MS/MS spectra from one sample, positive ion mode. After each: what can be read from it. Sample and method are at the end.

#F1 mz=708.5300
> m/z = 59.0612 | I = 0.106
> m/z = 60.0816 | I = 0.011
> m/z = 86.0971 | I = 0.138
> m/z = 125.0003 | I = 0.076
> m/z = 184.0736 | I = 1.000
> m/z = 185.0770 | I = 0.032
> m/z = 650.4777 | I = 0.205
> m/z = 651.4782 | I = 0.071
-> Small ions: 86.0971 C5H12N+, 59.0612 C2H7N2+. RT 266 s.

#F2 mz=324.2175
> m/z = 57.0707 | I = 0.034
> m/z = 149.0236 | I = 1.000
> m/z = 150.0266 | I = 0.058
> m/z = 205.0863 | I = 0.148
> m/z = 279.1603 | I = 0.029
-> [M+NH4]+ of C18H26O4; a weak lead is 2-O-(3-methylbutyl) 1-O-pentyl benzene-1,2-dicarboxylate, CCCCCOC(=O)c1ccccc1C(=O)OCCC(C)C or something close to it. Likely class: Benzene and substituted derivatives. Confidence 0.51. RT 269 s.
Peak formulas, by exact mass: 149.0236 = C8H5O3+

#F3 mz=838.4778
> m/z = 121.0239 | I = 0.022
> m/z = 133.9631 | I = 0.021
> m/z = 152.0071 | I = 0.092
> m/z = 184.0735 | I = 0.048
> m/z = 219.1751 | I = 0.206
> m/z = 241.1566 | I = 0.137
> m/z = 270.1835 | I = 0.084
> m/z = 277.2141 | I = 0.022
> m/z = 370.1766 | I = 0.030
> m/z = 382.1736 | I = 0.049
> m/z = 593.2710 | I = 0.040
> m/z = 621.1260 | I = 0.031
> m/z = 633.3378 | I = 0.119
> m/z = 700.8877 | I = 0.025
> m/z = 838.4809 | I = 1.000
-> Best ion formula, uncertain: C48H69KN3O7+. This ion alone may not settle the call. Confidence 0.56. RT 269 s.
Peak formulas, by exact mass: 219.1751 = C15H23O+ | 277.2141 = C13H29N2O4+ | 593.2710 = C36H42KO5+ | 633.3378 = C40H50KO4+ | 838.4809 = precursor

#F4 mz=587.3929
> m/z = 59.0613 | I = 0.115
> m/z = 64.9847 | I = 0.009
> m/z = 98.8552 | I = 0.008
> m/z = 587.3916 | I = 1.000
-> Best ion formula, uncertain: C33H56NaO7+. This ion alone may not settle the call. RT 266 s.

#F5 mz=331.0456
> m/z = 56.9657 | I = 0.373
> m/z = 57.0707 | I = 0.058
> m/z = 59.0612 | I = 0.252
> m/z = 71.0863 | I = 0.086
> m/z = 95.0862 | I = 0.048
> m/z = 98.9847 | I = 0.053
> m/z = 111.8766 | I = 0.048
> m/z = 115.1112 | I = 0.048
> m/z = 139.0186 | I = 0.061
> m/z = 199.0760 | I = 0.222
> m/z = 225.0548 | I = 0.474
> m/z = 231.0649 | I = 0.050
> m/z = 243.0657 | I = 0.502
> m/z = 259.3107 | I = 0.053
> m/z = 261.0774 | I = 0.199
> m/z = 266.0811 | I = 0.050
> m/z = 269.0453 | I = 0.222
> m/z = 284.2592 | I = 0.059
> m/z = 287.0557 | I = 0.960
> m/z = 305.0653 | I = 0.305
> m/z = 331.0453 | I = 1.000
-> Losses from the precursor: CO2 to 287.0557. Small ions: 95.0862 C7H11+, 71.0863 C5H11+, 59.0612 C2H7N2+, 57.0707 C4H9+. RT 262 s.

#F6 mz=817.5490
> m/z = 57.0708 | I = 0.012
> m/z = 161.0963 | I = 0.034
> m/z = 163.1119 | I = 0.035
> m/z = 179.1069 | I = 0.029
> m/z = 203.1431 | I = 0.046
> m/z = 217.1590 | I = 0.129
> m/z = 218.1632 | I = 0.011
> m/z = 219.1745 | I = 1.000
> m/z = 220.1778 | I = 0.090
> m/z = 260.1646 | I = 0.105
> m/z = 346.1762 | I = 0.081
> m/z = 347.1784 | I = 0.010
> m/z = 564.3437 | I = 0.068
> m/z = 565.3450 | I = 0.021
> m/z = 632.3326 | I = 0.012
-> C48H73N4O7+; most likely C48H69N3O7 as [M+NH4]+. No structure assigned. Confidence 0.77. RT 267 s.
Structure candidates for C48H69N3O7 [M+NH4]+, most likely first: CC(C)(C)c1cc(Cn2c(=O)n(Cc3cc(C(C)(C)C)c(O)c(C(C)(C)C)c3)c(=O)n(Cc3cc(C(C)(C)C)c(O)c(C(C)(C)CO)c3)c2=O)cc(C(C)(C)C)c1O (in silico) 0.06 | CC(C)(C)c1cc(Cn2c(=O)n(Cc3cc(C(C)(C)C)c(O)c(C(C)(C)C)c3)c(=O)n(C(O)c3cc(C(C)(C)C)c(O)c(C(C)(C)C)c3)c2=O)cc(C(C)(C)C)c1O (in silico) 0.06 | not listed 0.88
Peak formulas, by exact mass: 203.1431 = C14H19O+ | 217.1590 = C15H21O+ | 219.1745 = C15H23O+ | 346.1762 = C18H24N3O4+ | 564.3437 = C33H46N3O5+

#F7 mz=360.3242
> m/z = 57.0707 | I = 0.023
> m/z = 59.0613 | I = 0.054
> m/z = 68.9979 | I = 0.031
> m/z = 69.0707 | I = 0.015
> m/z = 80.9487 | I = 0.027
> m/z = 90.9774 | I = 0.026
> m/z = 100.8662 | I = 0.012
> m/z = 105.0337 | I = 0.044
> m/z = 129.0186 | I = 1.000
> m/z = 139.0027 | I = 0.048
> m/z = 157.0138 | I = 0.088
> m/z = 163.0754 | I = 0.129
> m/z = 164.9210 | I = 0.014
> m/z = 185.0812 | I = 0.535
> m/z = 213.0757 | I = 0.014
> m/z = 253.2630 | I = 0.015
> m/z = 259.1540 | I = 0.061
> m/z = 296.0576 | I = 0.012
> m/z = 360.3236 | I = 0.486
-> Ion formula C22H43NNaO+; adduct and structure open. This ion alone may not settle the call. RT 265 s.

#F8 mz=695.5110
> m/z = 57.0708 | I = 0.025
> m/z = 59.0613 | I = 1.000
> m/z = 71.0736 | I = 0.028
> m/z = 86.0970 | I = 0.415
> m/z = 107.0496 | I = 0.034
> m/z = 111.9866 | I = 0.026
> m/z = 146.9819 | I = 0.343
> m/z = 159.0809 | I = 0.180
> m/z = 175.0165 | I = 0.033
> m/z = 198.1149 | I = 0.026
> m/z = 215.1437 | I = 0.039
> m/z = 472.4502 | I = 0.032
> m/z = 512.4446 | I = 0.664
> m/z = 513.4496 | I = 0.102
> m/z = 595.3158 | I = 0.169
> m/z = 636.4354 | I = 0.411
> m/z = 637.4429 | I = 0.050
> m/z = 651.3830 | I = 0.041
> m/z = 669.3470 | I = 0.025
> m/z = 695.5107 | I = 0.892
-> C37H73N2NaO6P+; most likely C37H73N2O6P as [M+Na]+. No structure assigned. Confidence 0.77. RT 268 s.
Peak formulas, by exact mass: 59.0613 = C2H7N2+ | 86.0970 = C5H12N+ | 146.9819 = C2H5NaO4P+ | 159.0809 = C11H11O+ | 512.4446 = C32H59NNaO2+ | 695.5107 = precursor

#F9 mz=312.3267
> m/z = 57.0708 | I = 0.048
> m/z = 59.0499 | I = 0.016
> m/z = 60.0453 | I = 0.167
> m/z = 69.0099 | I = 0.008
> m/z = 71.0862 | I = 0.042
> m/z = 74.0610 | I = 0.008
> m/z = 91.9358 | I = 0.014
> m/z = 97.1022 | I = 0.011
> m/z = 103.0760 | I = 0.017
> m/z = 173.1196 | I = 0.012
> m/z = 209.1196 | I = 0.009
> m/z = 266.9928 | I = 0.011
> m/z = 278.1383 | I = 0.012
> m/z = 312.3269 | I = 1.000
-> [M+H]+ of C20H41NO; a weak lead is N-octadecylacetamide, CCCCCCCCCCCCCCCCCCNC(C)=O or something close to it. Confidence 0.67. RT 271 s.
Structure candidates for C20H41NO [M+H]+, most likely first: N-octadecylacetamide, CCCCCCCCCCCCCCCCCCNC(C)=O 0.67 | not listed 0.33
Peak formulas, by exact mass: 57.0708 = C4H9+ | 59.0499 = C3H7O+ | 60.0453 = C2H6NO+ | 71.0862 = C5H11+ | 74.0610 = C3H8NO+ | 97.1022 = C7H13+ | 312.3269 = precursor

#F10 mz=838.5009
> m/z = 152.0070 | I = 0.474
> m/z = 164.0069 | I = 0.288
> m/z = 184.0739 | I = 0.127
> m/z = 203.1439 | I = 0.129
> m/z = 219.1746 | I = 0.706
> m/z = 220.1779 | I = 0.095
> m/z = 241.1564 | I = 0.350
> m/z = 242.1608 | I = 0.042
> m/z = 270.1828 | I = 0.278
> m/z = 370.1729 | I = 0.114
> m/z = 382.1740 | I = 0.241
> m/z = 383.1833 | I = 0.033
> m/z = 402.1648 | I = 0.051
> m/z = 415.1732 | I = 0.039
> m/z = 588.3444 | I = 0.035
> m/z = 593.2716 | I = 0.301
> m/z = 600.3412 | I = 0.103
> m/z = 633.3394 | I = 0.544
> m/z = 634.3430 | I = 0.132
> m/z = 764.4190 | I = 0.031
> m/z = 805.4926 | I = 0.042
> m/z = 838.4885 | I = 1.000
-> C48H69N3NaO8+; most likely C48H69N3O8 as [M+Na]+. No structure assigned. This ion alone may not settle the call. Confidence 0.73. RT 266 s.
Peak formulas, by exact mass: 152.0070 = C3H3N3NaO3+ | 164.0069 = C4H3N3NaO3+ | 184.0739 = C10H11NNaO+ | 203.1439 = C14H19O+ | 219.1746 = C15H23O+ | 382.1740 = C19H25N3NaO4+ | 402.1648 = C18H25N3NaO6+ | 593.2716 = C30H40N3NaO8+• | 633.3394 = C36H50NaO8+ | 764.4190 = C45H59NNaO8+

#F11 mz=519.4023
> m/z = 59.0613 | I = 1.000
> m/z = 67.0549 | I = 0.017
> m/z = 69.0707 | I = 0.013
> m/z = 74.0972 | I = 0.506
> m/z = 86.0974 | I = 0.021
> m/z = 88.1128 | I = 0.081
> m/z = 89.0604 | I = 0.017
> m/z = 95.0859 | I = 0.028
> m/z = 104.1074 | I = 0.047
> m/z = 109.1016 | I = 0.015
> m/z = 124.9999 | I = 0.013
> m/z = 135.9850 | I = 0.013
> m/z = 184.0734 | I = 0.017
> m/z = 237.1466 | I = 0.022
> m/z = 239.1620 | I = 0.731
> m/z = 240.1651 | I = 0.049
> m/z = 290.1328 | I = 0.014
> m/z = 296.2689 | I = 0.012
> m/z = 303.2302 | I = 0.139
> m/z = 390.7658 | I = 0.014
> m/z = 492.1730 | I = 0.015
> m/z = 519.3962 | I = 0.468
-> Small ions: 88.1128 C5H14N+, 74.0972 C4H12N+, 59.0613 C2H7N2+. RT 264 s.

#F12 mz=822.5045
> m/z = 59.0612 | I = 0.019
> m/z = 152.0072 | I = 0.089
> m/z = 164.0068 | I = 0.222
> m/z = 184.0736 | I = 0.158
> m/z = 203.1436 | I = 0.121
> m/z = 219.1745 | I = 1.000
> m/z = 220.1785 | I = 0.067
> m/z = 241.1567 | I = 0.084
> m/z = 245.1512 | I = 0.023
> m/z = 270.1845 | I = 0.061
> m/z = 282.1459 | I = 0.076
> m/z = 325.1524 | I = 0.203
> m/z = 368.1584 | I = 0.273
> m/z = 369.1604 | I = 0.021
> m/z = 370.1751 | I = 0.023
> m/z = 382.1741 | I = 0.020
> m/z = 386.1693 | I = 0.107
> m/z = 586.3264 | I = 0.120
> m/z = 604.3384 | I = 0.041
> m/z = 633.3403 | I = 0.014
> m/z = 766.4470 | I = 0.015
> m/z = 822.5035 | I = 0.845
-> C48H69N3NaO7+; most likely C48H69N3O7 as [M+Na]+. No structure assigned. Confidence 0.84. RT 268 s.
Structure candidates for C48H69N3O7 [M+Na]+, most likely first: CC(C)(C)c1cc(Cn2c(=O)n(Cc3cc(C(C)(C)C)c(O)c(C(C)(C)C)c3)c(=O)n(Cc3cc(C(C)(C)C)c(O)c(C(C)(C)CO)c3)c2=O)cc(C(C)(C)C)c1O (in silico) 0.07 | CC(C)(C)c1cc(Cn2c(=O)n(Cc3cc(C(C)(C)C)c(O)c(C(C)(C)C)c3)c(=O)n(C(O)c3cc(C(C)(C)C)c(O)c(C(C)(C)C)c3)c2=O)cc(C(C)(C)C)c1O (in silico) 0.04 | CC(C)(C)c1cc(Cn2c(=O)n(Cc3cc(C(C)(C)C)c(O)c(C(C)(C)C)c3)c(=O)n(Cc3cc(C(C)(C)C)c(O)c(C(C)(C)C)c3O)c2=O)cc(C(C)(C)C)c1O (in silico) 0.04 | not listed 0.85
Peak formulas, by exact mass: 152.0072 = C3H3N3NaO3+ | 164.0068 = C4H3N3NaO3+ | 184.0736 = C10H11NNaO+ | 203.1436 = C14H19O+ | 219.1745 = C15H23O+ | 270.1845 = C16H25NNaO+ | 282.1459 = C13H20N3O4+ | 325.1524 = C17H22N2NaO3+ | 368.1584 = C18H23N3NaO4+ | 386.1693 = C18H25N3NaO5+ | 586.3264 = C33H45N3NaO5+ | 822.5035 = precursor

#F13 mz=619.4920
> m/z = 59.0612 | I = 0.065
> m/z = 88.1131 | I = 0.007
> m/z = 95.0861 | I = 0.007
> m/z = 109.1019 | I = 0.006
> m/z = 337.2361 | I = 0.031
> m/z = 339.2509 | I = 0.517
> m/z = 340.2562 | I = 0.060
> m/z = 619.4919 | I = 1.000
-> Best ion formula, uncertain: C36H68NaO6+. Confidence 0.61. RT 264 s.
Peak formulas, by exact mass: 337.2361 = C18H34NaO4+ | 339.2509 = C18H36NaO4+ | 619.4919 = precursor

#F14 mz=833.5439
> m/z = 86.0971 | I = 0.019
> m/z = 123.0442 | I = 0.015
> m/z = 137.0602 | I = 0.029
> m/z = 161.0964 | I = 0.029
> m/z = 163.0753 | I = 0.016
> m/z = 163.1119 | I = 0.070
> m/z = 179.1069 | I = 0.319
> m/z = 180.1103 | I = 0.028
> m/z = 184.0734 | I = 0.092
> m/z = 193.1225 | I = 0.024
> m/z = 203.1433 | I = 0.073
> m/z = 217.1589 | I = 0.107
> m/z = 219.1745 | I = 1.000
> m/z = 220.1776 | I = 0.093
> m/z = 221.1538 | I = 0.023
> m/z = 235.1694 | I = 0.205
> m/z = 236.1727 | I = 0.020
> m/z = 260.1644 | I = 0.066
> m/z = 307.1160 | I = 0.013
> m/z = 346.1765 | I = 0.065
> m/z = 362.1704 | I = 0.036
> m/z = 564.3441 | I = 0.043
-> C48H73N4O8+; most likely C48H69N3O8 as [M+NH4]+. No structure assigned. Likely class: Benzene and substituted derivatives. Confidence 0.82. RT 265 s.
Peak formulas, by exact mass: 163.1119 = C11H15O+ | 179.1069 = C11H15O2+ | 184.0734 = C7H10N3O3+ | 203.1433 = C14H19O+ | 217.1589 = C15H21O+ | 219.1745 = C15H23O+ | 235.1694 = C15H23O2+ | 346.1765 = C18H24N3O4+ | 564.3441 = C33H46N3O5+

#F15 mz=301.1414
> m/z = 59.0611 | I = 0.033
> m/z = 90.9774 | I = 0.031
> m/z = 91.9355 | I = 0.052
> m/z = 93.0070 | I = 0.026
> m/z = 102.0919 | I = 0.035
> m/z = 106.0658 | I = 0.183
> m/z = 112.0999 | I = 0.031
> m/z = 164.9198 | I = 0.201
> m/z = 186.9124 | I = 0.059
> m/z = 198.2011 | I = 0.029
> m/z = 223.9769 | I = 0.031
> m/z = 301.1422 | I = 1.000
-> Small ions: 106.0658 C7H8N+, 102.0919 C5H12NO+, 59.0611 C2H7N2+. RT 262 s.

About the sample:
Sample origin: Homo sapiens
Extract: chloroform/methanol (2:1)
Material: plasma
Study: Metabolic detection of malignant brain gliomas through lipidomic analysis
Tags: Malignant brain gliomas, Lipidomics
Repository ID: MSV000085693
